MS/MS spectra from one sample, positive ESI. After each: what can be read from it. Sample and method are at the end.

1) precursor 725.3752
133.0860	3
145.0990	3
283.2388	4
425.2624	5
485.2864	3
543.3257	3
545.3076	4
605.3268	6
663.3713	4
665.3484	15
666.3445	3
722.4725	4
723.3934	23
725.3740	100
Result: Ion formula probably C35H58NaO14+. This scan alone may not settle the call. Estimated probability 0.80. RT 6.6 min.
Peak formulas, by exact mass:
  485.2864 C27H42NaO6+
  543.3257 C30H48NaO7+
  545.3076 C29H46NaO8+
  605.3268 C31H50NaO10+
  663.3713 C34H56NaO11+ loss of CH2O3
  665.3484 C33H54NaO12+ loss of C2H4O2
  725.3740 C35H58NaO14+ precursor

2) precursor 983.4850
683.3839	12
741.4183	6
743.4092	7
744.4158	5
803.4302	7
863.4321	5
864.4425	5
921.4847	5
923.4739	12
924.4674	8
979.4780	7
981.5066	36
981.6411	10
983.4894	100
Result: Formula: undetermined. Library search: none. RT 6.6 min.

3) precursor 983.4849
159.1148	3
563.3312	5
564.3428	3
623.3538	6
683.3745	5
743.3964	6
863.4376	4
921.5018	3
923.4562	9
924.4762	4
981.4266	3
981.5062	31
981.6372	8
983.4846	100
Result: Ion formula probably C47H76NaO20+. This scan alone may not settle the call. RT 6.6 min.

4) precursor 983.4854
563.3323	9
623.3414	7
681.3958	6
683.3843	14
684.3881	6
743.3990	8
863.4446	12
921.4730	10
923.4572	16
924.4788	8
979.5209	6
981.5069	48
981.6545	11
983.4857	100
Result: Ion formula probably C47H76NaO20+. This scan alone may not settle the call. Estimated probability 0.87. RT 6.7 min.
Peak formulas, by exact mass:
  563.3323 C33H48NaO6+
  681.3958 C38H58NaO9+
  863.4446 C45H67O16+
  921.4730 C44H73O20+ loss of C3H3Na
  923.4572 C45H72NaO18+ loss of C2H4O2
  983.4857 C47H76NaO20+ precursor

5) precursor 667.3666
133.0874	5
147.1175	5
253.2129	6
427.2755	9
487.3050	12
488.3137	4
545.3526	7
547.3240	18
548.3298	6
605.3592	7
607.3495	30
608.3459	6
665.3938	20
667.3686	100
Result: Precursor loses C6H12O6 to 487.3050. By mass alone: 147.1175 C11H15+. Formula: undetermined. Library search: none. RT 6.7 min.

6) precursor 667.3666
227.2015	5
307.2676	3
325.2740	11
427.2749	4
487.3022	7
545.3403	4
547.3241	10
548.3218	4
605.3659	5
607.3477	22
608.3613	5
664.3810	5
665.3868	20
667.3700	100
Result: Precursor loses C6H12O6 to 487.3022. Formula: undetermined. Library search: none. RT 6.7 min.

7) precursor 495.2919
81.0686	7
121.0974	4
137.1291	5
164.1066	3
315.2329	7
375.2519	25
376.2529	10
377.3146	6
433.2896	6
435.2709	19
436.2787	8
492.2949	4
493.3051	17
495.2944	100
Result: Ion formula probably C25H44NaO8+. This scan alone may not settle the call. RT 6.7 min.

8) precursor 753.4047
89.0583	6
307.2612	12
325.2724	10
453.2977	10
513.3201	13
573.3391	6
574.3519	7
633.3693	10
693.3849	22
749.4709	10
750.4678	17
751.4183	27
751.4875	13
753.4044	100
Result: Precursor loses C2H4O2 to 693.3849, C6H12O6 to 573.3391. Formula: undetermined. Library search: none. RT 6.7 min.

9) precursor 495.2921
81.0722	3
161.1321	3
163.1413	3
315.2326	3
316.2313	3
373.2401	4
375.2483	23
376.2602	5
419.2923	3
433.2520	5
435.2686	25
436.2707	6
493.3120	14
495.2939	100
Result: Ion formula probably C25H44NaO8+. Estimated probability 0.59. RT 6.7 min.
Peak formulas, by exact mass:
  161.1321 C12H17+
  375.2483 C21H36NaO4+
  376.2602 C23H36O4+•
  435.2686 C23H40NaO6+ loss of C2H4O2
  495.2939 C25H44NaO8+ precursor

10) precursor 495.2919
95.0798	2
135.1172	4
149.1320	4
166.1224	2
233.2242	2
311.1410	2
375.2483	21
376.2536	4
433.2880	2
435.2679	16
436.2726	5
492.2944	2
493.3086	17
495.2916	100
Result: Ion formula probably C25H44NaO8+. This scan alone may not settle the call. RT 6.7 min.

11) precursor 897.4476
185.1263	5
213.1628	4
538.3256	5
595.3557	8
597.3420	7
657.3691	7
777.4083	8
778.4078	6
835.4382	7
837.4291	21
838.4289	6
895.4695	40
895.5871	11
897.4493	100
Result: Ion formula probably C43H70NaO18+. This scan alone may not settle the call. Estimated probability 0.73. RT 6.7 min.
Peak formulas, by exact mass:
  213.1628 C16H21+
  538.3256 C31H47NaO6+•
  595.3557 C34H52NaO7+
  777.4083 C41H61O14+
  835.4382 C42H68NaO15+ loss of CH2O3
  837.4291 C43H65O16+ loss of H5NaO2
  897.4493 C43H70NaO18+ precursor

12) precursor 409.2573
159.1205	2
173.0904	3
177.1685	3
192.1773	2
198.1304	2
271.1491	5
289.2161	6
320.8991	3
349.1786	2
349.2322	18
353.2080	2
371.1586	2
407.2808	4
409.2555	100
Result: Ion formula probably C21H38NaO6+. This scan alone may not settle the call. RT 6.7 min.

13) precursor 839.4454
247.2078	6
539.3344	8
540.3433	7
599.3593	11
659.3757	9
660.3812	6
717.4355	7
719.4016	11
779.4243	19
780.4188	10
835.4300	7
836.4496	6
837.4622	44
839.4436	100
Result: Ion formula probably C41H68NaO16+. This scan alone may not settle the call. RT 6.7 min.

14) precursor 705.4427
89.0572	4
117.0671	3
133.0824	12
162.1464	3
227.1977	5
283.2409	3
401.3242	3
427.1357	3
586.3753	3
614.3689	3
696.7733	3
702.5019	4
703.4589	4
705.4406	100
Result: Ion formula probably C34H66NaO13+. This scan alone may not settle the call. RT 6.7 min.

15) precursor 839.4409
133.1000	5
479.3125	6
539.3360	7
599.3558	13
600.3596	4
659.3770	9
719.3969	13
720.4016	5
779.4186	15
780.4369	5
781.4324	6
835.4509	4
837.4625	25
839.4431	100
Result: Ion formula probably C41H68NaO16+. This scan alone may not settle the call. Estimated probability 0.80. RT 6.8 min.
Peak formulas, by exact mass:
  133.1000 C10H13+
  479.3125 C29H44NaO4+
  539.3360 C31H48NaO6+
  599.3558 C33H52NaO8+
  659.3770 C35H56NaO10+
  839.4431 C41H68NaO16+ precursor

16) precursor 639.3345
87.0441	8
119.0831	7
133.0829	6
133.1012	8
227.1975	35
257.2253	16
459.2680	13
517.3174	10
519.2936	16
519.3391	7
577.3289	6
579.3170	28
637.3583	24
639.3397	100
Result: Precursor loses C6H12O6 to 459.2680. By mass alone: 133.1012 C10H13+, 87.0441 C4H7O2+. Formula: undetermined. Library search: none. RT 6.8 min.

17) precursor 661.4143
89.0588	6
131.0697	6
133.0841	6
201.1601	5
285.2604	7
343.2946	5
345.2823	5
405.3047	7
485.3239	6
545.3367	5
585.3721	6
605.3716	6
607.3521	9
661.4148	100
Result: Ion formula probably C34H61O12+. This scan alone may not settle the call. RT 6.8 min.

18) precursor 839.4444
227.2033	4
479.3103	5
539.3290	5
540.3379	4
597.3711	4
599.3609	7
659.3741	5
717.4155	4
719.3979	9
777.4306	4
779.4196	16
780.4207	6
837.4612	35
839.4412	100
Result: Ion formula probably C41H68NaO16+. This scan alone may not settle the call. Estimated probability 0.79. RT 6.8 min.
Peak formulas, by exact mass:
  479.3103 C29H44NaO4+
  540.3379 C31H49NaO6+•
  599.3609 C28H55O13+
  659.3741 C35H56NaO10+
  839.4412 C41H68NaO16+ precursor

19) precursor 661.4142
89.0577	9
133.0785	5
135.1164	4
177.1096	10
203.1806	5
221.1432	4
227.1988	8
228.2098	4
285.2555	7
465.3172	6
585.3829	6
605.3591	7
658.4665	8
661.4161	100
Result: Ion formula probably C34H61O12+. This scan alone may not settle the call. RT 6.8 min.

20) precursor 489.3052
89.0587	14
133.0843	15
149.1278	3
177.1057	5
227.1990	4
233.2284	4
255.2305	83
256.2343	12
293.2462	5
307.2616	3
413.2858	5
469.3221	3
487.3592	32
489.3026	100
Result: Ion formula probably C25H45O9+. This spectrum alone may not be enough to confirm it. Estimated probability 0.70. RT 6.8 min.
Peak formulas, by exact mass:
  89.0587 C4H9O2+
  227.1990 C14H27O2+
  255.2305 C16H31O2+
  293.2462 C19H33O2+
  489.3026 C25H45O9+ precursor

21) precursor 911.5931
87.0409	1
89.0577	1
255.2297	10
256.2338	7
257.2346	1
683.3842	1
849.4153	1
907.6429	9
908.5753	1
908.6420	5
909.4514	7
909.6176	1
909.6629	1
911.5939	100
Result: Composition C44H88NaO17+; not identified further. Another ion of the same compound would help confirm this. RT 6.8 min.

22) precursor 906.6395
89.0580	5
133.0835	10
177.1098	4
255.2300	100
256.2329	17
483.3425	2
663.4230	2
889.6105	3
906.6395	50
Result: Ion formula probably C44H92NO17+. Another ion of the same compound would help confirm this. Estimated probability 0.70. RT 6.8 min.
Peak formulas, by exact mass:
  255.2300 C16H31O2+
  906.6395 C44H92NO17+ precursor

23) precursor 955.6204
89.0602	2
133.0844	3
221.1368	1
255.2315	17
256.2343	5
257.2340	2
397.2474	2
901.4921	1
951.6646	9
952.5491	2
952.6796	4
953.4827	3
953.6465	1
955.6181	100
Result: Composition C46H92NaO18+; not identified further. Another ion of the same compound would help confirm this. RT 6.8 min.

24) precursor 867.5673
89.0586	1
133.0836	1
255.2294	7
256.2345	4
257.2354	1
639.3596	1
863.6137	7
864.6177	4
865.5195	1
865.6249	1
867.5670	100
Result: Ion formula probably C42H84NaO16+. Another ion of the same compound would help confirm this. RT 6.8 min.

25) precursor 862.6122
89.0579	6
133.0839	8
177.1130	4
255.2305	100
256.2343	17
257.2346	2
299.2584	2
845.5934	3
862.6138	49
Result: [M+NH4]+ of C42H84O16; probably CCCCCCCCCCCCCC(=O)OCCOCCOCCOCCOCCOCCOCCOCCOCCOCCOCCOCCOCCOCCO or a near isomer. Class: Fatty Acyls. Estimated probability 0.78. RT 6.8 min.
Peak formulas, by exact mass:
  255.2305 C16H31O2+
  862.6138 C42H88NO16+ precursor
Possible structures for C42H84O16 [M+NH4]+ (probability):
  CCCCCCCCCCCCCC(=O)OCCOCCOCCOCCOCCOCCOCCOCCOCCOCCOCCOCCOCCOCCO, p=78%
  not listed, p=22%

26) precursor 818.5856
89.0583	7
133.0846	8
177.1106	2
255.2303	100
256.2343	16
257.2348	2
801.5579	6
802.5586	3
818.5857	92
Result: [M+NH4]+ of C40H80O15; probably CCCCCCCCCCCCCC(=O)OCCOCCOCCOCCOCCOCCOCCOCCOCCOCCOCCOCCOCCO or a near isomer. Class: Fatty Acyls. Estimated probability 0.78. RT 6.9 min.
Peak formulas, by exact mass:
  255.2303 C16H31O2+
  801.5579 C40H81O15+ loss of NH3
  818.5857 C40H84NO15+ precursor
Possible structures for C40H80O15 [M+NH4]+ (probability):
  CCCCCCCCCCCCCC(=O)OCCOCCOCCOCCOCCOCCOCCOCCOCCOCCOCCOCCOCCO, p=78%
  not listed, p=22%

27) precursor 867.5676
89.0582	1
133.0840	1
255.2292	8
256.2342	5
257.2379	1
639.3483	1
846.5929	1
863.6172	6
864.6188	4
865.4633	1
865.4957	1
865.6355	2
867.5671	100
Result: Ion formula probably C42H84NaO16+. Another ion of the same compound would help confirm this. RT 6.9 min.

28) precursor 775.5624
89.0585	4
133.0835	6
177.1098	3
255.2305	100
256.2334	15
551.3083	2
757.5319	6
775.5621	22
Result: Ion formula probably C39H81O14+. What was isolated is the M+2 isotope of that ion. Estimated probability 0.64. RT 6.9 min.

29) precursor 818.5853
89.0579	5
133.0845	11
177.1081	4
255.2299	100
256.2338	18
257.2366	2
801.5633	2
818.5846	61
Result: Tentatively CCCCCCCCCCCCCC(=O)OCCOCCOCCOCCOCCOCCOCCOCCOCCOCCOCCOCCOCCO or a related isomer (C40H80O15, [M+NH4]+). This scan alone may not settle the call. Estimated probability 0.64. RT 6.9 min.
Peak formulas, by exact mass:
  255.2299 C16H31O2+
  818.5846 C40H84NO15+ precursor
Possible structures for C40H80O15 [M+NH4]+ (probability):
  CCCCCCCCCCCCCC(=O)OCCOCCOCCOCCOCCOCCOCCOCCOCCOCCOCCOCCOCCO, p=64%
  not listed, p=36%

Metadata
Organism or sample type: Homo sapiens
MS platform: maXis impact HD
Method: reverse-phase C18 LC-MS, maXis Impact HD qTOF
Material: stool (fecal swab)
Extract: 90% ethanol-water
Title: American Gut Phase 1 - Metabolomics
